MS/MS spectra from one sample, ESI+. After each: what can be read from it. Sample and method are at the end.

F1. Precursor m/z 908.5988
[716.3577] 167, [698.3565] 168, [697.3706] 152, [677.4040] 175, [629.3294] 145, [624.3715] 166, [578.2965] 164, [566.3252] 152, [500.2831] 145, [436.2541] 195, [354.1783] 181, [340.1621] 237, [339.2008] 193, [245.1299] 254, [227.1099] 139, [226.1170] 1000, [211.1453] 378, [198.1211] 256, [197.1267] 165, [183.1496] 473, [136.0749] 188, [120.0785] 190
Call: No annotation. Elutes at 4.9 min.

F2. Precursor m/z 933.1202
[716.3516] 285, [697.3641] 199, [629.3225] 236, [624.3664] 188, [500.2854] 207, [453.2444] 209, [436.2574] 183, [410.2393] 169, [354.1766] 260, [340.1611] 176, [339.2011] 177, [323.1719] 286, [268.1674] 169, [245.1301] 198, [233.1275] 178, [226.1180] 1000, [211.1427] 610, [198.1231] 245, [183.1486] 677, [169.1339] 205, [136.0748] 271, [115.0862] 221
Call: Small ions: 169.1339 C9H17N2O+, 115.0862 C5H11N2O+. Elutes at 4.9 min.

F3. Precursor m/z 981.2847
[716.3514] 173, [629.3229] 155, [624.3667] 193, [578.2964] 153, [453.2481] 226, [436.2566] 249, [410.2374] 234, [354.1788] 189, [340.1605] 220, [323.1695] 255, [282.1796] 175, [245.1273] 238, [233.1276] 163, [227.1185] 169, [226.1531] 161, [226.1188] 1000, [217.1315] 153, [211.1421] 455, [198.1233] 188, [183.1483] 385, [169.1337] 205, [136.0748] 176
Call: Small ions: 169.1337 C9H17N2O+. Elutes at 4.9 min.

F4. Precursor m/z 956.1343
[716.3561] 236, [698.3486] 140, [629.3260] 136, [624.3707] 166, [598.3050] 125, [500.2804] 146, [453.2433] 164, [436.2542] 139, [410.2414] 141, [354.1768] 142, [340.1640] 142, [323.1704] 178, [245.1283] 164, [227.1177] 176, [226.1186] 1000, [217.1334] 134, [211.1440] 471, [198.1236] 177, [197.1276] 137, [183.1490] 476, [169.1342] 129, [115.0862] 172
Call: Small ions: 169.1342 C9H17N2O+, 115.0862 C5H11N2O+. Elutes at 4.9 min.

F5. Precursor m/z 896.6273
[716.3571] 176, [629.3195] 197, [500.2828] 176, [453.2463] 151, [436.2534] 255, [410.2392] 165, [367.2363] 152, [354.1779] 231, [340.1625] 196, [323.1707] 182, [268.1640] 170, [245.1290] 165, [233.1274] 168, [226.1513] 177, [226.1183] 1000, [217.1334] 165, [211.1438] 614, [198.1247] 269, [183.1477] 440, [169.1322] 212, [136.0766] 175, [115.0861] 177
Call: Small ions: 115.0861 C5H11N2O+. Elutes at 5.0 min.

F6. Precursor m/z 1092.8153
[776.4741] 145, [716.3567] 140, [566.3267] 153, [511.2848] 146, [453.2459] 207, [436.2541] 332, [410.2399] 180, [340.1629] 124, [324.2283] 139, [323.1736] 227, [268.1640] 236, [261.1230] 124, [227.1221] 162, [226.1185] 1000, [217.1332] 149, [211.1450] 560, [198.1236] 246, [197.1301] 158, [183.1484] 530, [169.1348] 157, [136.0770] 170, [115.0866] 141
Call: Small ions: 115.0866 C5H11N2O+. Elutes at 5.0 min.

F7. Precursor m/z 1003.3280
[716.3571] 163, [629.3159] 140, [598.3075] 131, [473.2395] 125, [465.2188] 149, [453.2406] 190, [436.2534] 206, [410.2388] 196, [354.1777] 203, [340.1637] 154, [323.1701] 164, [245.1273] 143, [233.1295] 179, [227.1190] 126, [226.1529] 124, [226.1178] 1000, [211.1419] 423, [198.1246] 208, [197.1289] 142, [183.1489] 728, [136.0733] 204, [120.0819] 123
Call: No confident match or formula. Elutes at 5.0 min.

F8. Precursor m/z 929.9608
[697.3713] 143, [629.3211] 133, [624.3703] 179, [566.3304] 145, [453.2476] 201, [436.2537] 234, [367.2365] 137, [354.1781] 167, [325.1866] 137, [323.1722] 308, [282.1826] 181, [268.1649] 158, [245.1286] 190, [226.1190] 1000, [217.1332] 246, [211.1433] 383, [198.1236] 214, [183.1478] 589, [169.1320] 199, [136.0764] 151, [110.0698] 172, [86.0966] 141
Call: Small ions: 136.0764 C8H10NO+, 86.0966 C5H12N+. Often a marker: 136.0764 (tyrosine immonium); isomers are possible. Elutes at 5.1 min.

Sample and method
Organism: Homo sapiens
Instrument: maXis
Method: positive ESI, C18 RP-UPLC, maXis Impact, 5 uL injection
Extract: methanol-water (4:1)
Clinical group: healthy
Material: breast milk
MassIVE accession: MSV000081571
